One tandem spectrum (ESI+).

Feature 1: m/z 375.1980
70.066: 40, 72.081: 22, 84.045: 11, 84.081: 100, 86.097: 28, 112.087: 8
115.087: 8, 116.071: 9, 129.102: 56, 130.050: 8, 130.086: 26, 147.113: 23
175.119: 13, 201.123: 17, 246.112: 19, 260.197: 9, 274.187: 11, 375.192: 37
Low-mass fragments fit 147.113 C6H15N2O2+, 130.086 C6H12NO2+, 130.050 C5H8NO3+, 129.102 C6H13N2O+, 116.071 C5H10NO2+, 115.087 C5H11N2O+, 112.087 C5H10N3+, 86.097 C5H12N+, 84.081 C5H10N+, 84.045 C4H6NO+, 72.081 C4H10N+. tR 104 s.

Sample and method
Organism or sample type: Streptomyces cattleya
Mass spectrometer: Q Exactive
Extract: PBS
Genotype: wild type
Medium: R5A
Study: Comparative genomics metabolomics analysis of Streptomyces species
